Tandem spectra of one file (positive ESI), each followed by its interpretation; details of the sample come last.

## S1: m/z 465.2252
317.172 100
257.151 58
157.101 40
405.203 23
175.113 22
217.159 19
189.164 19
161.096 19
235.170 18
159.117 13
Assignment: Fragments with one fitting formula: 159.117 C12H15+, 157.101 C12H13+. RT = 5.7 min

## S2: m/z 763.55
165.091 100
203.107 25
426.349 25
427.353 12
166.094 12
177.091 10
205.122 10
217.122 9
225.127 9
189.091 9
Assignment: No confident match or formula. RT = 8.9 min

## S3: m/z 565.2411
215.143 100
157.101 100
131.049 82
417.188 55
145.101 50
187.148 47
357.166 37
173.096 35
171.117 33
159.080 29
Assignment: Fragments with one fitting formula: 171.117 C13H15+, 157.101 C12H13+, 145.101 C11H13+. RT = 6.2 min

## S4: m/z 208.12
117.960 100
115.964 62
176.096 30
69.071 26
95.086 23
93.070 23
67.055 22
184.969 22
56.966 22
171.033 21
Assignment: Fragments with one fitting formula: 69.071 C5H9+. RT = 5.9 min

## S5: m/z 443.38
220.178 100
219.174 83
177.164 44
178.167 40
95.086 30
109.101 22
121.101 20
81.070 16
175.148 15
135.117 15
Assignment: Fragments with one fitting formula: 135.117 C10H15+, 109.101 C8H13+, 95.086 C7H11+, 81.070 C6H9+. RT = 7.7 min

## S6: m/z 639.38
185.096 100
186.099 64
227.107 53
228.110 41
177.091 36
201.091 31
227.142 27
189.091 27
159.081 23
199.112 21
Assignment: Not annotated. RT = 5.8 min

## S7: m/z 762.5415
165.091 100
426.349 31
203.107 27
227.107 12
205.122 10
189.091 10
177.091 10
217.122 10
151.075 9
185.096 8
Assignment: Unknown. RT = 8.9 min

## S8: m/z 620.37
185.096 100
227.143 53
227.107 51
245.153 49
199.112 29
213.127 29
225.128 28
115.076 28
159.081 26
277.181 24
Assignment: Fragments with one fitting formula: 115.076 C6H11O2+. RT = 5.8 min

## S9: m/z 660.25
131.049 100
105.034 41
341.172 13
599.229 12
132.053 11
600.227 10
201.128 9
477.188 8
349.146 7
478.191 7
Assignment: C35H40NaO11+; most likely C35H40O11 as [M+Na]+. No structure assigned. Class: Prenol lipids. The selected precursor is its M+1 isotope peak. Confidence 0.89. RT = 5.8 min

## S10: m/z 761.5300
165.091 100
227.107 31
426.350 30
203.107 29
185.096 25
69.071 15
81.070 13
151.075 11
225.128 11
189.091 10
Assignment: Fragments with one fitting formula: 81.070 C6H9+, 69.071 C5H9+. RT = 8.9 min

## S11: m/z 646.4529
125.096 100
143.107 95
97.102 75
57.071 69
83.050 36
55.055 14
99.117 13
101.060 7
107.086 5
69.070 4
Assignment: Fragments with one fitting formula: 143.107 C8H15O2+, 125.096 C8H13O+, 107.086 C8H11+, 101.060 C5H9O2+, 99.117 C7H15+, 97.102 C7H13+, 83.050 C5H7O+, 57.071 C4H9+, 55.055 C4H7+. RT = 7.8 min

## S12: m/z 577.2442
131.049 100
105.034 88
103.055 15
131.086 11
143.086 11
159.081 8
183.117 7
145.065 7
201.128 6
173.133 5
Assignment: Fragments with one fitting formula: 173.133 C13H17+, 143.086 C11H11+, 131.086 C10H11+, 103.055 C8H7+. RT = 5.7 min

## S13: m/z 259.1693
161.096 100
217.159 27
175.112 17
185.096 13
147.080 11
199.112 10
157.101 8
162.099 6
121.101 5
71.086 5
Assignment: Fragments with one fitting formula: 157.101 C12H13+. RT = 6.3 min

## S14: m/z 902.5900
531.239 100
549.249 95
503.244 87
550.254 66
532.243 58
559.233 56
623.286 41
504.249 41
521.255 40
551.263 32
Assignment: No confident match or formula. RT = 10.5 min

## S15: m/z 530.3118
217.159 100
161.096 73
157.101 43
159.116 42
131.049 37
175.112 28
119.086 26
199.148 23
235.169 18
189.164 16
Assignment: Fragments with one fitting formula: 157.101 C12H13+, 119.086 C9H11+. RT = 6.3 min

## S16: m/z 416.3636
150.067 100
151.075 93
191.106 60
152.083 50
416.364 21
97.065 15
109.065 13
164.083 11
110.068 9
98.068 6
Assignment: Fragments with one fitting formula: 109.065 C7H9O+, 97.065 C6H9O+. RT = 10.0 min

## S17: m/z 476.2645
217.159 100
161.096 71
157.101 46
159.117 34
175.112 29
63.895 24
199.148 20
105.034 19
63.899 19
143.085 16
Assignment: Fragments with one fitting formula: 159.117 C12H15+, 157.101 C12H13+, 143.085 C11H11+. RT = 6.0 min

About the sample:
Organism: Euphorbiaceae
Acquired on: Q-Exactive Plus
Study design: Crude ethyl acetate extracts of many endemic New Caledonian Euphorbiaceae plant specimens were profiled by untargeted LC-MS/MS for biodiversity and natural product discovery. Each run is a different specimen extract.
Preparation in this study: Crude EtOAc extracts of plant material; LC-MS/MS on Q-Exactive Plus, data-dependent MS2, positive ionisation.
Method: Q-Exactive Plus, ddMS2, positive mode
Material: plant crude extract
Extract: ethyl acetate
Setting: New Caledonia
Title: New Caledonian Euphorbiaceae part2
